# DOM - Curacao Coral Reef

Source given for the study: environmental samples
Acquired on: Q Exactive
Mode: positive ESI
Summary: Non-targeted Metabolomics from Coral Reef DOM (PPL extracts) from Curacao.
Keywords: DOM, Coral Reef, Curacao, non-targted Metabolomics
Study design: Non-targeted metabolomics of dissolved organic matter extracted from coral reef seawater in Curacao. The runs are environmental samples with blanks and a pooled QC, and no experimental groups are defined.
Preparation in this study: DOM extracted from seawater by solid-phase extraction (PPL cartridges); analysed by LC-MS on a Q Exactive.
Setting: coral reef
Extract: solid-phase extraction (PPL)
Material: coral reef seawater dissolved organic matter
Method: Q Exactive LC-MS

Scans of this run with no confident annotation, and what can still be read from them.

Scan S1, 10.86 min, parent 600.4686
- +++ [above 50% of base peak]: 89.0598 [C4H9O2+]; 133.0860 [C6H13O3+]
- ++ [15-50%]: 85.1014 [C6H13+]; 177.1123 [C8H17O4+]
- + [below 15%]: 87.0442 [C4H7O2+]; 97.1013 [C7H13+]; 117.0911 [C6H13O2+]; 257.2477 [C16H33O2+]; 301.2741 [C18H37O3+]; 583.4420 [C30H63O10+]
Interpretation: Tentatively CCCCCCCCCCOCC(C)OCC(C)OCCOCCOCCOCCOCCOCCOCCO or a related isomer (C30H62O10, [M+NH4]+).
Chance of each structure for C30H62O10 [M+NH4]+: 0.50 CCCCCCCCCCOCC(C)OCC(C)OCCOCCOCCOCCOCCOCCOCCO; 0.03 Polidocanol, CCCCCCCCCCCCOCCOCCOCCOCCOCCOCCOCCOCCOCCO; 0.47 not listed

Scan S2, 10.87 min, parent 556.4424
- +++ [above 50% of base peak]: 89.0598 [C4H9O2+]; 133.0859 [C6H13O3+]
- ++ [15-50%]: 85.1013 [C6H13+]; 177.1122 [C8H17O4+]
- + [below 15%]: 87.0442 [C4H7O2+]; 97.1013 [C7H13+]; 117.0910 [C6H13O2+]; 257.2476 [C16H33O2+]; 371.2278 [C16H35O9+]; 539.4154 [C28H59O9+]
Interpretation: Tentatively Octaethylene glycol monododecyl ether, CCCCCCCCCCCCOCCOCCOCCOCCOCCOCCOCCOCCO or a related isomer (C28H58O9, [M+NH4]+). Class: Organooxygen compounds.
Chance of each structure for C28H58O9 [M+NH4]+: 0.58 Octaethylene glycol monododecyl ether, CCCCCCCCCCCCOCCOCCOCCOCCOCCOCCOCCOCCO; 0.42 not listed

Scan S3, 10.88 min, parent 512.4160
- +++ [above 50% of base peak]: 89.0598 [C4H9O2+]; 133.0859 [C6H13O3+]
- ++ [15-50%]: 85.1013 [C6H13+]; 177.1121 [C8H17O4+]
- + [below 15%]: 97.1012 [C7H13+]; 117.0910 [C6H13O2+]; 257.2476 [C16H33O2+]; 301.2737; 327.2014 [C14H31O8+]; 495.3892 [C26H55O8+]
Interpretation: Tentatively Dodecylheptaglycol, CCCCCCCCCCCCOCCOCCOCCOCCOCCOCCOCCO or a related isomer (C26H54O8, [M+NH4]+).
Chance of each structure for C26H54O8 [M+NH4]+: 0.56 Dodecylheptaglycol, CCCCCCCCCCCCOCCOCCOCCOCCOCCOCCOCCO; 0.44 not listed

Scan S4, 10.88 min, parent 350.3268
- +++ [above 50% of base peak]: 85.1013 [C6H13+]; 89.0598; 151.0966 [C6H15O4+]
- ++ [15-50%]: 133.0859; 333.3010 [C19H41O4+]
- + [below 15%]: 75.0443 [C3H7O2+]; 87.0442 [C4H7O2+]; 93.0700 [C7H9+]; 98.0965; 99.1169 [C7H15+]; 107.0703 [C4H11O3+]; 111.1169 [C8H15+]; 113.1325 [C8H17+]; 115.0754 [C6H11O2+]; 131.0704 [C6H11O3+]; 133.0649; 133.1012 [C10H13+]; 143.1068 [C8H15O2+]; 147.1016 [C7H15O3+]; 151.0759; 200.2010
Interpretation: Tentatively 2-[2-(2-tridecoxyethoxy)ethoxy]ethanol, CCCCCCCCCCCCCOCCOCCOCCO or a related isomer (C19H40O4, [M+NH4]+).
Chance of each structure for C19H40O4 [M+NH4]+: 0.54 2-[2-(2-tridecoxyethoxy)ethoxy]ethanol, CCCCCCCCCCCCCOCCOCCOCCO; 0.46 not listed

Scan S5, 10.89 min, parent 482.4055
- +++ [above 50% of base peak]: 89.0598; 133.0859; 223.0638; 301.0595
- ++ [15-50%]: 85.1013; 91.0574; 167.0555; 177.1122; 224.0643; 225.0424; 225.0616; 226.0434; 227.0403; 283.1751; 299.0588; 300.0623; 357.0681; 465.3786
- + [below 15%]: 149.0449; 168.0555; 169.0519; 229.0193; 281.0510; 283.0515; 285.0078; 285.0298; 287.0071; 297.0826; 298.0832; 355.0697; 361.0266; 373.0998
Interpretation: Ion C25H56NO7+, likely [M+NH4]+ of C25H52O7; structure open.

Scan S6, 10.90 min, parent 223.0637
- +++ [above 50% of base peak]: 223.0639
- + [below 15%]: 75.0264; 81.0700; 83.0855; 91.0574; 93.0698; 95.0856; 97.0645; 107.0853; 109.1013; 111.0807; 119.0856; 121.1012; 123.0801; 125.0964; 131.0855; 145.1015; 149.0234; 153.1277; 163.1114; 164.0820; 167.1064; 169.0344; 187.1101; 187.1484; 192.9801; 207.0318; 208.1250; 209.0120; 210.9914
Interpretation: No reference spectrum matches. No confident formula. Fragments with one fitting formula: 131.0855 C10H11+, 125.0964 C8H13O+, 119.0856 C9H11+, 111.0807 C7H11O+, 107.0853 C8H11+, 97.0645 C6H9O+, 95.0856 C7H11+, 93.0698 C7H9+, 83.0855 C6H11+, 81.0700 C6H9+.

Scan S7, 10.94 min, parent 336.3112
- +++ [above 50% of base peak]: 89.0598; 151.0966 [C6H15O4+]
- ++ [15-50%]: 85.1013 [C6H13+]; 133.0860; 319.2833
- + [below 15%]: 81.0701 [C6H9+]; 83.0857 [C6H11+]; 95.0856 [C7H11+]; 97.1012 [C7H13+]; 107.0703 [C4H11O3+]; 109.1012 [C8H13+]
Interpretation: [M+NH4]+ of C18H38O4; probably Triethylene Glycol Monododecyl Ether, CCCCCCCCCCCCOCCOCCOCCO or a near isomer.
Chance of each structure for C18H38O4 [M+NH4]+: 0.72 Triethylene Glycol Monododecyl Ether, CCCCCCCCCCCCOCCOCCOCCO; 0.06 2-[2-[2-(10-methylundecoxy)ethoxy]ethoxy]ethanol, CC(C)CCCCCCCCCOCCOCCOCCO; 0.05 2-[2-[2-(3-methylundecoxy)ethoxy]ethoxy]ethanol, CCCCCCCCC(C)CCOCCOCCOCCO; 0.04 2-[2-[2-(9-methylundecoxy)ethoxy]ethoxy]ethanol, CCC(C)CCCCCCCCOCCOCCOCCO; 0.03 2-[2-[2-(5-methylundecoxy)ethoxy]ethoxy]ethanol, CCCCCCC(C)CCCCOCCOCCOCCO; 0.10 not listed

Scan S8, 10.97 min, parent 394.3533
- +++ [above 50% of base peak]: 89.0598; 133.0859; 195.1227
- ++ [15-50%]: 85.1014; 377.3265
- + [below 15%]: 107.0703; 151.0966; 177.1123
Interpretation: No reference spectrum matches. No confident formula. Neutral losses: NH3 to 377.3265. Fragments with one fitting formula: 151.0966 C6H15O4+, 133.0859 C6H13O3+, 107.0703 C4H11O3+, 89.0598 C4H9O2+, 85.1014 C6H13+.

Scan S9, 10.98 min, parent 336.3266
- +++ [above 50% of base peak]: 89.0598; 151.0966
- ++ [15-50%]: 81.0701 [C6H9+]; 83.0857 [C6H11+]; 85.1013 [C6H13+]; 95.0856 [C7H11+]; 97.1013 [C7H13+]; 109.1013 [C8H13+]; 123.1168 [C9H15+]; 133.0860; 301.2889 [C22H37+]; 319.3016; 336.3270 [precursor]
- + [below 15%]: 79.0545 [C6H7+]; 91.0544 [C7H7+]; 93.0699 [C7H9+]; 97.0650 [C6H9O+]; 100.0758 [C5H10NO+]; 105.0700 [C8H9+]; 107.0854 [C8H11+]; 111.1168 [C8H15+]; 119.0855 [C9H11+]; 121.1012 [C9H13+]; 128.1071 [C7H14NO+]; 133.1010 [C10H13+]; 135.1171 [C10H15+]; 136.1121 [C9H14N+]; 137.0961 [C9H13O+]; 137.1324 [C10H17+]; 147.1168 [C11H15+]; 149.1327 [C11H17+]; 154.1229 [C9H16NO+]; 161.1324 [C12H17+]; 163.1480 [C12H19+]; 175.1483 [C13H19+]; 200.2007 [C12H26NO+]
Interpretation: Tentative composition C22H42NO+.

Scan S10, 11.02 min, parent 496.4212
- +++ [above 50% of base peak]: 89.0599; 133.0860
- ++ [15-50%]: 85.1014 [C6H13+]; 103.0389 [C4H7O3+]; 177.1125; 283.1753 [C12H27O7+]; 479.3947 [C26H55O7+]
- + [below 15%]: 81.0701 [C6H9+]; 83.0858 [C6H11+]; 87.0442 [C4H7O2+]; 93.0702 [C7H9+]; 95.0856 [C7H11+]; 97.1014 [C7H13+]; 107.0857 [C8H11+]; 109.1014 [C8H13+]; 111.1167 [C8H15+]; 117.0546 [C5H9O3+]; 117.0912 [C6H13O2+]; 121.1014 [C9H13+]; 123.1170 [C9H15+]; 137.0963 [C9H13O+]; 145.1012 [C11H13+]; 147.1168 [C11H15+]; 151.1120 [C10H15O+]; 166.0865 [C9H12NO2+]; 195.1225 [C8H19O5+]; 239.1490 [C10H23O6+]; 297.1557; 436.3227
Interpretation: Ion C26H58NO7+, likely [M+NH4]+ of C26H54O7; structure open. This scan alone may not settle the call.
Chance of each structure for C26H54O7 [M+NH4]+: 0.11 CCCCCCCCOCC(C)OCC(C)OCC(C)OCC(C)OCC(C)OCC(C)O (in silico); 0.05 CCCCCCCCOC(C)COC(C)COC(C)COC(C)COC(C)COC(C)CO; 0.84 not listed

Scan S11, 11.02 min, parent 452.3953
- +++ [above 50% of base peak]: 89.0598; 133.0860
- ++ [15-50%]: 85.1013 [C6H13+]; 101.0709; 103.0390 [C4H7O3+]; 177.1123; 239.1493 [C10H23O6+]; 435.3687 [C24H51O6+]
- + [below 15%]: 81.0699 [C6H9+]; 83.0858 [C6H11+]; 87.0441 [C4H7O2+]; 93.0699 [C7H9+]; 95.0856 [C7H11+]; 97.1010 [C7H13+]; 103.0753; 107.0856 [C8H11+]; 109.1012 [C8H13+]; 111.1169 [C8H15+]; 117.0548 [C5H9O3+]; 119.0856 [C9H11+]; 121.1012 [C9H13+]; 151.0966 [C6H15O4+]; 195.1224 [C8H19O5+]; 207.1230 [C9H19O5+]; 233.1903 [C16H25O+]; 253.1278
Interpretation: Tentatively CCCCCCCCCCCCCCOCCOCCOCCOCCOCCO or a related isomer (C24H50O6, [M+NH4]+).
Chance of each structure for C24H50O6 [M+NH4]+: 0.22 CCCCCCCCCCCCCCOCCOCCOCCOCCOCCO; 0.78 not listed

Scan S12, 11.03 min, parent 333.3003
- +++ [above 50% of base peak]: 89.0598; 151.0965 [C6H15O4+]
- ++ [15-50%]: 83.0858 [C6H11+]; 85.1014 [C6H13+]; 91.0543 [C7H7+]; 95.0857 [C7H11+]; 109.1011 [C8H13+]; 117.0546 [C5H9O3+]; 119.0858 [C9H11+]; 133.0859; 163.0577; 175.0577; 177.0727; 189.0739; 203.0887; 217.1043; 231.1202; 245.1362; 283.2419
- + [below 15%]: 81.0702 [C6H9+]; 92.0575; 93.0701 [C7H9+]; 97.1013 [C7H13+]; 105.0697 [C8H9+]; 107.0856 [C8H11+]; 111.1169 [C8H15+]; 121.1008 [C9H13+]; 135.1169 [C10H15+]; 149.0420; 159.1169; 161.0419; 173.1323; 240.2681; 241.2720; 259.1508; 301.2157
Interpretation: Ion C19H41O4+, likely [M+H]+ of C19H40O4; structure open.
Chance of each structure for C19H40O4 [M+H]+: 0.38 2-[2-(2-tridecoxyethoxy)ethoxy]ethanol, CCCCCCCCCCCCCOCCOCCOCCO; 0.04 2-[2-[2-(11-methyldodecoxy)ethoxy]ethoxy]ethanol, CC(C)CCCCCCCCCCOCCOCCOCCO; 0.58 not listed

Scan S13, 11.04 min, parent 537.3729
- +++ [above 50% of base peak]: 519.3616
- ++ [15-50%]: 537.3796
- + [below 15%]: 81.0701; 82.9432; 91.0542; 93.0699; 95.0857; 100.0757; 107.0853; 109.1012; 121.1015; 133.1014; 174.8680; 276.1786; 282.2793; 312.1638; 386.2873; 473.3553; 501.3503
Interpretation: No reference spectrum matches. Candidate ion formulas, none certain: C30H53N2O4S+ (92% of fragment height). Top candidate: [M+H]+ of C30H52N2O4S. Under C30H53N2O4S+: main product ions: 519.3616 C30H51N2O3S+, 501.3503 C30H49N2O2S+, 473.3553 C29H49N2OS+, 386.2873 C25H40NS+, 312.1638 C16H26NO3S+, 282.2793 C18H36NO+, 276.1786 C17H26NS+, 133.1014 C10H13+, 121.1015 C9H13+, 109.1012 C8H13+, 107.0853 C8H11+, 100.0757 C5H10NO+, 95.0857 C7H11+, 93.0699 C7H9+, 91.0542 C7H7+, 81.0701 C6H9+. Neutral losses: H2O to 519.3616, 2 H2O to 501.3503, CH2O2 + H2O to 473.3553.

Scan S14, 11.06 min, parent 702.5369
- +++ [above 50% of base peak]: 89.0598 [C4H9O2+]; 133.0860 [C6H13O3+]
- ++ [15-50%]: 85.1014 [C6H13+]
- + [below 15%]: 87.0442 [C4H7O2+]; 117.0909 [C6H13O2+]; 177.1122 [C8H17O4+]; 271.2634 [C17H35O2+]
Interpretation: Ion C35H76NO12+, likely [M+NH4]+ of C35H72O12; structure open.
Chance of each structure for C35H72O12 [M+NH4]+: 0.47 CCCCCCCCCCCCCOCCOCCOCCOCCOCCOCCOCCOCCOCCOCCOCCO; 0.04 CC(C)CCCCCCCCCCOCCOCCOCCOCCOCCOCCOCCOCCOCCOCCOCCO; 0.49 not listed

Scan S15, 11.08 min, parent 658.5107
- +++ [above 50% of base peak]: 89.0598 [C4H9O2+]; 133.0860 [C6H13O3+]
- ++ [15-50%]: 85.1012 [C6H13+]; 177.1122 [C8H17O4+]
- + [below 15%]: 83.0857 [C6H11+]; 87.0443 [C4H7O2+]; 111.1165 [C8H15+]; 117.0909 [C6H13O2+]; 271.2639 [C17H35O2+]; 315.2899 [C19H39O3+]; 641.4810
Interpretation: Tentatively C13-Alcohol-10-ethoxylate, CCCCCCCCCCCCCOCCOCCOCCOCCOCCOCCOCCOCCOCCOCCO or a related isomer (C33H68O11, [M+NH4]+). Class: Organooxygen compounds.
Chance of each structure for C33H68O11 [M+NH4]+: 0.41 C13-Alcohol-10-ethoxylate, CCCCCCCCCCCCCOCCOCCOCCOCCOCCOCCOCCOCCOCCOCCO; 0.05 CC(C)CCCCCCCCCCOCCOCCOCCOCCOCCOCCOCCOCCOCCOCCO; 0.54 not listed

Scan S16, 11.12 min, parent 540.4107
- +++ [above 50% of base peak]: 117.0547 [C5H9O3+]
- ++ [15-50%]: 89.0598 [C4H9O2+]
- + [below 15%]: 85.1014 [C6H13+]; 133.0860 [C6H13O3+]; 161.0810 [C7H13O4+]; 257.2481 [C16H33O2+]; 418.9952; 540.4116 [precursor]
Interpretation: Tentatively CCCCCCCCCCCCOCCOCCOCCOCCOCCOCCOCC(=O)OC or a related isomer (C27H54O9, [M+NH4]+).
Chance of each structure for C27H54O9 [M+NH4]+: 0.37 CCCCCCCCCCCCOCCOCCOCCOCCOCCOCCOCC(=O)OC; 0.63 not listed
